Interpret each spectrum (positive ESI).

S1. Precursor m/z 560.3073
m/z 59.061 (74) / 60.082 (7) = C3H10N+ / 74.097 (3) / 86.097 (26) = C5H12N+ / 88.113 (38) = C5H14N+ / 91.931 (5) / 102.128 (7) = C6H16N+ / 104.107 (69) = C5H14NO+ / 116.144 (52) = C7H18N+ / 125.000 (14) / 184.074 (100) / 560.309 (40) = C26H52KNO7P+ (precursor)
Result: A weak lead: LPC 18:1, C26H52NO7P, [M+K]+. RT = 2.4 min

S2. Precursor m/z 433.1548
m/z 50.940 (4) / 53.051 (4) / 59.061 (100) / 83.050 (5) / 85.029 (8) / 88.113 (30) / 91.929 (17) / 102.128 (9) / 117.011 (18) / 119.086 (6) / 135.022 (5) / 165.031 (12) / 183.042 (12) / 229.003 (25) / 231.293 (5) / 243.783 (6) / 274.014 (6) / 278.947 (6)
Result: Small ions: 119.086 C9H11+, 102.128 C6H16N+, 88.113 C5H14N+, 85.029 C4H5O2+, 83.050 C5H7O+, 59.061 C2H7N2+. RT = 2.4 min

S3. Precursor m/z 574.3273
m/z 59.061 (10) / 60.082 (7) = C3H10N+ / 86.097 (26) = C5H12N+ / 88.113 (9) = C5H14N+ / 102.128 (4) / 104.107 (74) = C5H14NO+ / 125.000 (11) / 184.074 (100) / 185.077 (4) / 556.317 (4) / 574.327 (45) = C26H54ClNO8P+ (precursor)
Result: Best ion formula, uncertain: C26H54ClNO8P+. This scan alone may not settle the call. RT = 2.5 min.
Possible structures for C26H54ClNO8P [M]+ (probability): CCCCCCCCC(O)C(Cl)CCCCCCCC(=O)OC(CO)CO[P+]([O-])(O)OCC[N+](C)(C)C 0.12 | not listed 0.88

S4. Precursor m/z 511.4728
m/z 55.055 (9) = C4H7+ / 57.071 (74) = C4H9+ / 58.074 (4) / 59.061 (70) / 69.070 (3) / 71.086 (100) = C5H11+ / 73.029 (7) = C3H5O2+ / 83.050 (17) = C5H7O+ / 85.102 (65) = C6H13+ / 88.113 (17) / 89.060 (4) / 91.932 (8) / 99.118 (8) = C7H15+ / 101.060 (37) = C5H9O2+ / 102.128 (9) / 111.045 (36) = C6H7O2+ / 113.133 (8) = C8H17+ / 116.144 (8) / 127.148 (4) = C9H19+ / 129.055 (34) = C6H9O3+ / 147.065 (31) = C6H11O4+ / 165.031 (8) / 181.027 (4) / 195.042 (16) / 311.259 (24) = C19H35O3+ / 329.269 (4) = C19H37O4+ / 495.194 (5)
Result: Best ion formula, uncertain: C32H63O4+. RT = 2.5 min

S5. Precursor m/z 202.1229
m/z 173.084 (2) / 174.091 (43) = C11H12NO+ (loss of C2H4) / 175.095 (4) / 202.123 (100) = C13H16NO+ (precursor)
Result: [M+H]+ of C13H15NO; best candidate, uncertain: 6-ethoxy-2,4-dimethylquinoline, CCOc1ccc2nc(C)cc(C)c2c1. RT = 2.5 min.
Possible structures for C13H15NO [M+H]+ (probability): 6-ethoxy-2,4-dimethylquinoline, CCOc1ccc2nc(C)cc(C)c2c1 0.67 | not listed 0.33

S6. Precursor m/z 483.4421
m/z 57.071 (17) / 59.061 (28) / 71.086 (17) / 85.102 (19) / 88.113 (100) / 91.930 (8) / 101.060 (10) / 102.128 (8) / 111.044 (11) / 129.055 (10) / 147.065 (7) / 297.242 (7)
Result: Ion formula C30H59O4+; adduct and structure open. This scan alone may not settle the call. Some main peaks are unassigned, so the spectrum may be mixed. RT = 2.5 min

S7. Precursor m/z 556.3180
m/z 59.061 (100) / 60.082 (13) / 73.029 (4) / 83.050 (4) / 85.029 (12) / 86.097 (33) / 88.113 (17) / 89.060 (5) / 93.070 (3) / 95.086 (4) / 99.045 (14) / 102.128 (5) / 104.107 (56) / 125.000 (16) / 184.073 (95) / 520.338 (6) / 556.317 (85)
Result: Small ions: 104.107 C5H14NO+, 88.113 C5H14N+, 86.097 C5H12N+, 85.029 C4H5O2+, 60.082 C3H10N+, 59.061 C2H7N2+. RT = 2.5 min

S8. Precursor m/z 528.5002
m/z 55.055 (4) = C4H7+ / 57.071 (72) = C4H9+ / 59.061 (100) / 71.086 (93) = C5H11+ / 73.077 (3) / 83.050 (15) = C5H7O+ / 85.102 (64) = C6H13+ / 88.113 (28) / 89.060 (4) / 91.927 (6) / 91.933 (9) / 99.118 (10) = C7H15+ / 101.060 (29) = C5H9O2+ / 102.128 (12) / 111.044 (35) = C6H7O2+ / 113.133 (5) = C8H17+ / 127.015 (4) / 129.055 (43) = C6H9O3+ / 130.159 (12) / 147.065 (33) = C6H11O4+ / 311.258 (40) / 312.261 (4) / 329.268 (21) = C19H37O4+ / 428.409 (3) / 511.169 (4) / 511.472 (17) = C32H63O4+ (loss of NH3) / 512.469 (3)
Result: Ion formula C32H66NO4+; adduct and structure open. RT = 2.5 min

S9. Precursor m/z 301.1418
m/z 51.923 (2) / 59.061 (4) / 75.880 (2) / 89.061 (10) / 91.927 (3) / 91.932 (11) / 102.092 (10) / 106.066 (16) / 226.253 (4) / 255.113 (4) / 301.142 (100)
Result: Small ions: 106.066 C7H8N+, 89.061 C4H9O2+, 59.061 C2H7N2+. RT = 2.6 min

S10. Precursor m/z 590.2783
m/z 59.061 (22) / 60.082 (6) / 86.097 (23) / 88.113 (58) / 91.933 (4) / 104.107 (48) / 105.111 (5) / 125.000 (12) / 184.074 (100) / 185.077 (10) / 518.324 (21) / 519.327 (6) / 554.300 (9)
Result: Ranked ion formulas (unconfirmed): C32H45KN3O3S+ (84% of fragment height). The first would be C32H45N3O3S as [M+K]+. Under C32H45KN3O3S+: fragments: 104.107 C5H14NO+, 88.113 C5H14N+, 86.097 C5H12N+, 60.082 C3H10N+, 59.061 C2H7N2+. RT = 2.6 min

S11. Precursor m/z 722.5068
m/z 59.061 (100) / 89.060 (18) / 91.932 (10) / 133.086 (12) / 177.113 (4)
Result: Best ion formula, uncertain: C37H72NO12+. This scan alone may not settle the call. Some main peaks are unassigned, so the spectrum may be mixed. RT = 2.6 min

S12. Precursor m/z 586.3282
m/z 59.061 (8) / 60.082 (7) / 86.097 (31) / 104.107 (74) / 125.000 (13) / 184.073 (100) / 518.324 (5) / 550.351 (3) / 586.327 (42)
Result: Ranked ion formulas (unconfirmed): C25H53N3O8PS+ (91% of fragment height). Small ions: 104.107 C5H14NO+, 86.097 C5H12N+, 60.082 C3H10N+, 59.061 C2H7N2+. RT = 2.6 min

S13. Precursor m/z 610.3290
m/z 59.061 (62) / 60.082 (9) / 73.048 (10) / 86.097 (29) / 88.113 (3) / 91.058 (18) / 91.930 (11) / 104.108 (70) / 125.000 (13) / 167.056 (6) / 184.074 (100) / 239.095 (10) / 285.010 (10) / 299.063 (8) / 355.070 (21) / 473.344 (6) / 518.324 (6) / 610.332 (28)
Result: Small ions: 104.108 C5H14NO+, 86.097 C5H12N+, 60.082 C3H10N+, 59.061 C2H7N2+. RT = 2.7 min

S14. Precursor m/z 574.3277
m/z 59.061 (76) / 60.081 (5) = C3H10N+ / 86.097 (29) = C5H12N+ / 88.113 (12) = C5H14N+ / 91.928 (4) / 91.933 (4) / 102.128 (4) / 104.107 (69) = C5H14NO+ / 125.000 (9) / 184.074 (100) / 185.077 (4) / 306.239 (3) / 461.371 (15) / 462.376 (5) / 574.328 (40) = C26H54ClNO8P+ (precursor)
Result: Best ion formula, uncertain: C26H54ClNO8P+. This scan alone may not settle the call. RT = 2.7 min.
Possible structures for C26H54ClNO8P [M]+ (probability): CCCCCCCCC(O)C(Cl)CCCCCCCC(=O)OC(CO)CO[P+]([O-])(O)OCC[N+](C)(C)C 0.10 | not listed 0.90

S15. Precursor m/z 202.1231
m/z 173.084 (2) / 174.091 (44) = C11H12NO+ (loss of C2H4) / 175.095 (5) / 202.123 (100) = C13H16NO+ (precursor)
Result: [M+H]+ of C13H15NO; best candidate, uncertain: 6-ethoxy-2,4-dimethylquinoline, CCOc1ccc2nc(C)cc(C)c2c1. RT = 2.7 min.
Possible structures for C13H15NO [M+H]+ (probability): 6-ethoxy-2,4-dimethylquinoline, CCOc1ccc2nc(C)cc(C)c2c1 0.66 | not listed 0.34

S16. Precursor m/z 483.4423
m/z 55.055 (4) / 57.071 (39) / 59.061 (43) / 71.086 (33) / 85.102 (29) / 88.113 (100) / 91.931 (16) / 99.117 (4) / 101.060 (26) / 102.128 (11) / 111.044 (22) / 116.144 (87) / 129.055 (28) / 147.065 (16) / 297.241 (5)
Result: Ion formula C30H59O4+; adduct and structure open. This scan alone may not settle the call. Some main peaks are unassigned, so the spectrum may be mixed. RT = 2.7 min

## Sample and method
Species: Homo sapiens
Mass spectrometer: Q-Exactive
Preparation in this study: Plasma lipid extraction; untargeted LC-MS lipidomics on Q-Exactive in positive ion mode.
Material: plasma
Clinical group: normal control
Method: positive mode LC-MS, Q-Exactive
Dataset: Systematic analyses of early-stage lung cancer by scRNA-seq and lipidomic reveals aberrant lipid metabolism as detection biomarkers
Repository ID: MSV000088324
